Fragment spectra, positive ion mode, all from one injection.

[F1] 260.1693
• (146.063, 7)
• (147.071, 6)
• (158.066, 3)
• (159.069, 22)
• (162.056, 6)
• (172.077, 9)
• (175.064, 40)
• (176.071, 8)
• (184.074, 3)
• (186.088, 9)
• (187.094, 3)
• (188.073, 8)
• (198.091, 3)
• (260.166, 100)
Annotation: Reads as calcium adduct ion (CaC15H26N+). Estimated probability 0.82. Eluted at 218 s.

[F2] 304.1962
• (158.060, 6) (C10H8NO+)
• (159.069, 22)
• (160.075, 7)
• (172.074, 5) (C11H10NO+)
• (174.053, 6) (C10H8NO2+)
• (176.072, 18) (C10H10NO2+)
• (183.066, 5)
• (184.074, 19)
• (198.093, 13)
• (199.098, 9)
• (240.143, 5)
• (286.181, 100) (C18H24NO2+ loss of H2O)
• (287.185, 27)
• (304.194, 18) (precursor)
Annotation: Ion formula probably C18H26NO3+. Estimated probability 0.61. Eluted at 236 s.

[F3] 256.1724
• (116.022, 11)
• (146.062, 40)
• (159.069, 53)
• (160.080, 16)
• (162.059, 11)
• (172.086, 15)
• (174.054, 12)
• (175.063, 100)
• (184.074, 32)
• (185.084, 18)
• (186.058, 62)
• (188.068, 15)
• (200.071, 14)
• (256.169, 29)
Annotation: Reads as calcium adduct ion (CaC11H26N3O+). Estimated probability 0.53. Eluted at 241 s.

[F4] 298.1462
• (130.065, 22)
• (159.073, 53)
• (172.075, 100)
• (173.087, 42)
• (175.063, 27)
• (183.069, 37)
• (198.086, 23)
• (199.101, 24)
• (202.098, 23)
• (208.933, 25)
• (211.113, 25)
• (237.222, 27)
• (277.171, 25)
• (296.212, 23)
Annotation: Ion formula probably C18H20NO3+. A better scan would help confirm this. Eluted at 247 s.

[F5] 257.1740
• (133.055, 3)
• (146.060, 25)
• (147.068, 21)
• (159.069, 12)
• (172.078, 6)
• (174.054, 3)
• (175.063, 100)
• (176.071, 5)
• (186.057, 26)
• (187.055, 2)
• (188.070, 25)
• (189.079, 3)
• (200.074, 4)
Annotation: Ion formula probably C17H22NO+. What was isolated is the M+1 isotope of that ion. Eluted at 254 s.

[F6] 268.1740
• (158.063, 3)
• (159.069, 26)
• (167.076, 3)
• (168.081, 12) (C12H10N+)
• (172.077, 17) (C11H10NO+ loss of C7H12)
• (173.083, 3)
• (184.077, 100) (C12H10NO+ loss of C6H12)
• (185.085, 55)
• (186.094, 14)
• (198.092, 9) (C13H12NO+ loss of C5H10)
• (199.099, 3)
• (200.107, 3)
• (268.172, 2) (precursor)
Annotation: Ion C18H22NO+, likely [M+H]+ of C18H21NO; structure open. Estimated probability 0.75. Eluted at 262 s.
Candidates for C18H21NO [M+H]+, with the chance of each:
  2-nona-3,6-dienyl-1H-quinolin-4-one, CCC=CCC=CCCc1cc(=O)c2ccccc2[nH]1, p=12%
  CCCC(C)=C1CC1c1[nH]c2ccccc2c(=O)c1C, p=8%
  CCCCC=C1CC1c1[nH]c2ccccc2c(=O)c1C, p=6%
  not listed, p=74%

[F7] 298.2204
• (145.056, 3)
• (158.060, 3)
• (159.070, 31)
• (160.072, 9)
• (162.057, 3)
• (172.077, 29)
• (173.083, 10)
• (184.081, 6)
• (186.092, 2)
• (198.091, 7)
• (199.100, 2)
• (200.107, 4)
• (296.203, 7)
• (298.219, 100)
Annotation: Ion formula probably C20H28NO+. A better scan would help confirm this. Eluted at 272 s.

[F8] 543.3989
• (270.188, 19) (C18H24NO+)
• (271.191, 8)
• (272.203, 100) (C18H26NO+)
• (273.209, 21)
• (288.198, 4)
• (289.199, 3)
Annotation: Ion formula probably C36H51N2O2+. Estimated probability 0.82. Eluted at 272 s.

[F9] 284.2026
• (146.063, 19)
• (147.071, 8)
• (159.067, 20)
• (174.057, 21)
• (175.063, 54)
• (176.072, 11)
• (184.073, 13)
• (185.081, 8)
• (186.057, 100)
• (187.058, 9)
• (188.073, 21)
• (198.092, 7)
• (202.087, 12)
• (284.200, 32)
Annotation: Ion formula probably C19H26NO+. A better scan would help confirm this. Some main peaks are unassigned, so the spectrum may be mixed. Eluted at 280 s.

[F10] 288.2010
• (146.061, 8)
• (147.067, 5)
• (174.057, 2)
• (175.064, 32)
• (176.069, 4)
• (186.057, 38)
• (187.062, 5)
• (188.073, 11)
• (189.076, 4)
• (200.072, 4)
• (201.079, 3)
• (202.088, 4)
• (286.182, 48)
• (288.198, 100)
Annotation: Reads as calcium adduct ion (CaC17H30N+). Estimated probability 0.56. Eluted at 292 s.

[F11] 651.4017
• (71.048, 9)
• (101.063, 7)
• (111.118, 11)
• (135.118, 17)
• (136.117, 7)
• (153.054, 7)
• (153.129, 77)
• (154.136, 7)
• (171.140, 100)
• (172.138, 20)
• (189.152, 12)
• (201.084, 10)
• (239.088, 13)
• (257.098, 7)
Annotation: Ion C32H59O13+, likely [M+H]+ of C32H58O13; structure open. Some main peaks are unassigned, so the spectrum may be mixed. Eluted at 293 s.

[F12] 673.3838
• (211.132, 25)
• (315.106, 64)
• (331.132, 8)
• (333.122, 8)
• (381.261, 96)
• (382.263, 11)
• (503.250, 14)
• (527.319, 24) (C26H48NaO9+)
• (528.322, 14)
• (542.969, 7)
• (544.292, 7)
• (561.301, 7)
• (670.420, 8)
• (673.380, 100) (precursor)
Annotation: [M+Na]+ of C32H58O13; a weak lead is Rha-Rha-C10-C10, CCCCCCCC(CC(=O)O)OC(=O)CC(CCCCCCC)OC1OC(C)C(O)C(O)C1OC1OC(C)C(O)C(O)C1O or something close to it. Likely class: Fatty Acyls. Estimated probability 0.63. Eluted at 295 s.
Candidates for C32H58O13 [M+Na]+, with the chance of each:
  Rha-Rha-C10-C10, CCCCCCCC(CC(=O)O)OC(=O)CC(CCCCCCC)OC1OC(C)C(O)C(O)C1OC1OC(C)C(O)C(O)C1O, p=63%
  CCCCCCCC(CC(=O)O)OC(=O)CC(CCCCCCC)OC1OC(C)C(O)C(OC2OC(C)C(O)C(O)C2O)C1O, p=6%
  CCCCCCCC(CC(=O)O)OC(=O)CC(CCCCCCC)OC1(OC2OC(C)C(O)C(O)C2O)COC(C)C(O)C1O, p=5%
  CCCCCC(C)C(CC(=O)O)OC(=O)CC(OC1OC(C)C(O)C(O)C1OC1OC(C)C(O)C(O)C1O)C(C)CCCCC, p=4%
  not listed, p=22%

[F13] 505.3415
• (83.080, 5)
• (95.086, 9) (C7H11+)
• (99.080, 6) (C6H11O+)
• (107.084, 5) (C8H11+)
• (135.126, 13)
• (136.123, 6)
• (153.129, 100) (C10H17O+)
• (154.129, 10)
• (171.139, 37) (C10H19O2+)
• (172.140, 5)
• (177.099, 5)
• (196.100, 6)
• (357.105, 5)
• (419.187, 5)
Annotation: [M+H]+ of C26H48O9; a weak lead is Rha-C10-C10, CCCCCCCC(CC(=O)O)OC(=O)CC(CCCCCCC)OC1OC(C)C(O)C(O)C1O or something close to it. Estimated probability 0.58. Eluted at 299 s.
Candidates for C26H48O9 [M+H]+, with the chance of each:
  Rha-C10-C10, CCCCCCCC(CC(=O)O)OC(=O)CC(CCCCCCC)OC1OC(C)C(O)C(O)C1O, p=32%
  CCCCCCCCCCCC(CC(=O)OC(CCC)CC(=O)O)OC1OC(C)C(O)C(O)C1O, p=5%
  CCCCCCCCCCCC(CC(=O)O)OC(=O)CC(CCC)OC1OC(C)C(O)C(O)C1O, p=4%
  not listed, p=59%

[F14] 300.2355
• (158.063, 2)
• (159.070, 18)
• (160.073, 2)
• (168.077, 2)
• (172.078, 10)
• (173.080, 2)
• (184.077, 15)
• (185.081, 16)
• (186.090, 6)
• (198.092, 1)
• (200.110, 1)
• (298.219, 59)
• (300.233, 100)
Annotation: Composition C20H30NO+; not identified further. Eluted at 301 s.

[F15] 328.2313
• (158.059, 23) (C10H8NO+)
• (159.068, 69)
• (160.077, 18) (C10H10NO+)
• (172.077, 85) (C11H10NO+)
• (175.063, 27)
• (183.069, 12)
• (184.077, 15) (C12H10NO+)
• (186.088, 22)
• (198.088, 12)
• (202.087, 17) (C12H12NO2+)
• (310.213, 14)
• (325.232, 14)
• (326.251, 100)
• (328.229, 79) (precursor)
Annotation: Ion C21H30NO2+, likely [M+H]+ of C21H29NO2; structure open. Likely class: Quinolines and derivatives. Estimated probability 0.83. Eluted at 301 s.
Candidates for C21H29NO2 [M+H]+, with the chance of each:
  CCCCCCC=CCCCCc1cc(O)c2ccccc2[n+]1[O-] (in silico), p=12%
  not listed, p=88%

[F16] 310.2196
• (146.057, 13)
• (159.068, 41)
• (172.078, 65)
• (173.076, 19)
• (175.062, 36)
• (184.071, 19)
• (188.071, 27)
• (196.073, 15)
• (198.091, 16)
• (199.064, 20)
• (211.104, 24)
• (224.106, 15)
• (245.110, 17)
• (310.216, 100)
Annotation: Ion formula probably C21H28NO+. A better scan would help confirm this. Some main peaks are unassigned, so the spectrum may be mixed. Eluted at 301 s.

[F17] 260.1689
• (105.055, 3)
• (147.066, 18)
• (148.072, 4)
• (148.927, 5)
• (159.067, 3)
• (160.080, 4)
• (172.075, 3) (C11H10NO+ loss of C5H12O)
• (175.064, 38)
• (176.071, 6) (C10H10NO2+ loss of C6H12)
• (177.065, 4)
• (186.055, 6)
• (188.071, 11) (C11H10NO2+ loss of C5H12)
• (202.081, 7)
• (260.167, 100) (precursor)
Annotation: Tentatively 2-heptyl-3-hydroxy-4(1H)-Quinolone, CCCCCCCc1nc2ccccc2c(O)c1O (C16H21NO2, [M+H]+). Estimated probability 0.66. Eluted at 303 s.
Candidates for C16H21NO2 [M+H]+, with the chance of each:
  2-heptyl-3-hydroxy-4(1H)-Quinolone, CCCCCCCc1nc2ccccc2c(O)c1O, p=66%
  not listed, p=34%

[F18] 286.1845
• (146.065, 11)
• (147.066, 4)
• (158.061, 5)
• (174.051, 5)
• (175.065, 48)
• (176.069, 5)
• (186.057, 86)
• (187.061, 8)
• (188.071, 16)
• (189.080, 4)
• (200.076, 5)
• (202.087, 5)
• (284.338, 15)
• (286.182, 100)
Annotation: Reads as calcium adduct ion (CaC15H29NNa+). Estimated probability 0.79. Eluted at 305 s.

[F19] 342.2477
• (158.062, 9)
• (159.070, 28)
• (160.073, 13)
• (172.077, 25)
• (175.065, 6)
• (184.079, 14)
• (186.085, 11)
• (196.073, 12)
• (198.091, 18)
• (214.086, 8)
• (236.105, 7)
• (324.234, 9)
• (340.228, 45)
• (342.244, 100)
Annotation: Ion formula probably C22H32NO2+. Eluted at 307 s.

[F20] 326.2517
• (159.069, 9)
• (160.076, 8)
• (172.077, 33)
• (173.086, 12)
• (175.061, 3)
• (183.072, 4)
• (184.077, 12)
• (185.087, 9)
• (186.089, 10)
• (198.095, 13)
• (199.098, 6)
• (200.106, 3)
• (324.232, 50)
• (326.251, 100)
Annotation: Ion C22H32NO+, likely [M+H]+ of C22H31NO; structure open. Eluted at 309 s.

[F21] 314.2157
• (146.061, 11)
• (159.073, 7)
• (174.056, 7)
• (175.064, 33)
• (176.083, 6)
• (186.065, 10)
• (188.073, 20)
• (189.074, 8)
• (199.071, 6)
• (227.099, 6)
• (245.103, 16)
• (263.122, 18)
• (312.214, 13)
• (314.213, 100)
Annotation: Ion formula probably C20H28NO2+. A better scan would help confirm this. Eluted at 314 s.

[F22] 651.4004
• (85.031, 11)
• (135.120, 25)
• (136.120, 12)
• (153.061, 9)
• (153.128, 73) (C10H17O+)
• (154.137, 19)
• (171.138, 100) (C10H19O2+)
• (189.141, 16)
• (202.099, 10)
• (203.070, 10) (C12H11O3+)
• (239.096, 9)
• (240.089, 12)
• (293.122, 11) (C12H21O8+)
• (341.266, 23) (C20H37O4+)
Annotation: Ion C32H59O13+, likely [M+H]+ of C32H58O13; structure open. Estimated probability 0.73. Eluted at 318 s.
Candidates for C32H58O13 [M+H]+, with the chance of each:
  CCCCCCCC(CC(=O)O)OC(=O)CC(CCCCCCC)OC1OC(C)C(O)C(OC2OC(C)C(O)C(O)C2O)C1O, p=35%
  Rha-Rha-C10-C10, CCCCCCCC(CC(=O)O)OC(=O)CC(CCCCCCC)OC1OC(C)C(O)C(O)C1OC1OC(C)C(O)C(O)C1O, p=26%
  not listed, p=39%

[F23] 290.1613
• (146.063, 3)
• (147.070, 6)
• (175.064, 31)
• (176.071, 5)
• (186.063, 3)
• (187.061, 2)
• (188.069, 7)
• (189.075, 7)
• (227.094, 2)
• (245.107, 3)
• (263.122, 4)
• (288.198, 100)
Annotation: Ion formula probably C14H20N5O2+. Some main peaks are unassigned, so the spectrum may be mixed. Eluted at 320 s.

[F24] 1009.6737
• (111.044, 7) (C6H7O2+)
• (129.056, 4) (C6H9O3+)
• (135.117, 12) (C10H15+)
• (153.127, 68) (C10H17O+)
• (171.140, 100) (C10H19O2+)
• (172.145, 10)
• (189.151, 32)
• (239.091, 24) (C12H15O5+)
• (257.105, 6)
• (275.117, 9)
• (293.125, 12) (C12H21O8+)
• (294.127, 6)
• (341.271, 16) (C20H37O4+)
• (359.279, 25) (C20H39O5+)
Annotation: [2M+H]+ of C26H48O9; a weak lead is Rha-C10-C10, CCCCCCCC(CC(=O)O)OC(=O)CC(CCCCCCC)OC1OC(C)C(O)C(O)C1O or something close to it. Likely class: Fatty Acyls. This ion alone may not settle the call. Estimated probability 0.65. Eluted at 320 s.

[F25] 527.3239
• (85.031, 7)
• (124.990, 7)
• (187.055, 10)
• (211.135, 48) (C12H19O3+)
• (212.133, 9)
• (357.194, 55) (C18H29O7+)
• (358.190, 7)
• (369.730, 6)
• (378.185, 7)
• (381.260, 64) (C20H38NaO5+)
• (382.261, 14)
• (409.177, 13)
• (509.320, 14)
• (527.318, 100) (precursor)
Annotation: [M+Na]+ of C26H48O9; a weak lead is Rha-C10-C10, CCCCCCCC(CC(=O)O)OC(=O)CC(CCCCCCC)OC1OC(C)C(O)C(O)C1O or something close to it. Likely class: Fatty Acyls. A better scan would help confirm this. Estimated probability 0.64. Eluted at 321 s.
Candidates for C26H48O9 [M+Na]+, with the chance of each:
  Rha-C10-C10, CCCCCCCC(CC(=O)O)OC(=O)CC(CCCCCCC)OC1OC(C)C(O)C(O)C1O, p=64%
  CCCCCCCCC(OC(=O)CC(CCCCCCC)OC1OC(C)C(O)C(O)C1O)C(=O)O, p=3%
  not listed, p=33%

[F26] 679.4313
• (129.057, 19)
• (135.117, 27) (C10H15+)
• (153.055, 13) (C8H9O3+)
• (153.128, 100) (C10H17O+)
• (163.150, 64) (C12H19+)
• (171.063, 9)
• (171.140, 79)
• (172.145, 15)
• (181.159, 72) (C12H21O+)
• (199.171, 93) (C12H23O2+)
• (217.182, 9)
• (239.093, 15) (C12H15O5+)
• (257.100, 12) (C12H17O6+)
• (293.121, 15) (C12H21O8+)
Annotation: [M+H]+ of C34H62O13; a weak lead is CCCCCCCCCC(CC(=O)OC(CCCCCCC)CC(=O)O)OC1OC(C)C(O)C(O)C1OC1OC(C)C(O)C(O)C1O or something close to it. Likely class: Fatty Acyls. Estimated probability 0.52. Eluted at 324 s.
Candidates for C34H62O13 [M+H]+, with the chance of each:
  CCCCCCCCCC(CC(=O)OC(CCCCCCC)CC(=O)O)OC1OC(C)C(O)C(O)C1OC1OC(C)C(O)C(O)C1O, p=18%
  CCCCCCCCCC(CC(=O)O)OC(=O)CC(CCCCCCC)OC1OC(C)C(O)C(O)C1OC1OC(C)C(O)C(O)C1O, p=14%
  not listed, p=68%

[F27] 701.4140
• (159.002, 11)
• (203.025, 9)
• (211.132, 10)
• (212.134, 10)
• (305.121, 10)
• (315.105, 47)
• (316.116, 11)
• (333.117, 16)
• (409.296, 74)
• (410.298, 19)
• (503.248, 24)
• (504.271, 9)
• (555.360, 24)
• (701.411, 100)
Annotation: [M+Na]+ of C34H62O13; a weak lead is CCCCCCCCCC(CC(=O)O)OC(=O)CC(CCCCCCC)OC1OC(C)C(O)C(O)C1OC1OC(C)C(O)C(O)C1O or something close to it. Likely class: Fatty Acyls. A better scan would help confirm this. Estimated probability 0.52. Eluted at 326 s.
Candidates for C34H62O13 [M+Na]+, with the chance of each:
  CCCCCCCCCC(CC(=O)O)OC(=O)CC(CCCCCCC)OC1OC(C)C(O)C(O)C1OC1OC(C)C(O)C(O)C1O, p=34%
  not listed, p=66%

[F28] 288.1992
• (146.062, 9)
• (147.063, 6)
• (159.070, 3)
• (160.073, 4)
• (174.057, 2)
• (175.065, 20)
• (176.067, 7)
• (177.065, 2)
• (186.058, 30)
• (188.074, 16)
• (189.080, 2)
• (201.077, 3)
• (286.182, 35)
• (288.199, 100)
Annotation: Reads as calcium adduct ion (CaC17H30N+). Estimated probability 0.56. Eluted at 326 s.

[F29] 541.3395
• (187.057, 14) (C6H12NaO5+)
• (211.131, 30)
• (263.127, 12)
• (283.264, 14) (C18H35O2+)
• (340.321, 100)
• (342.316, 16)
• (357.190, 57)
• (371.203, 25)
• (372.231, 12)
• (395.280, 94)
• (396.278, 13)
• (397.278, 12)
• (411.212, 12)
• (541.338, 85) (precursor)
Annotation: Ion C27H50NaO9+, likely [M+Na]+ of C27H50O9; structure open. A better scan would help confirm this. Estimated probability 0.81. Eluted at 334 s.
Candidates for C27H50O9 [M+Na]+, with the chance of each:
  CCCCCCCCC(CC(=O)OC(CCCCCCC)CC(=O)O)OC1OC(C)C(O)C(O)C1O, p=5%
  CCCCCCCCC(CC(=O)O)OC(=O)CC(CCCCCCC)OC1OC(C)C(O)C(O)C1O (in silico), p=5%
  not listed, p=90%

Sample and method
Species: Pseudomonas aeruginosa
MS platform: microTOF LC
Run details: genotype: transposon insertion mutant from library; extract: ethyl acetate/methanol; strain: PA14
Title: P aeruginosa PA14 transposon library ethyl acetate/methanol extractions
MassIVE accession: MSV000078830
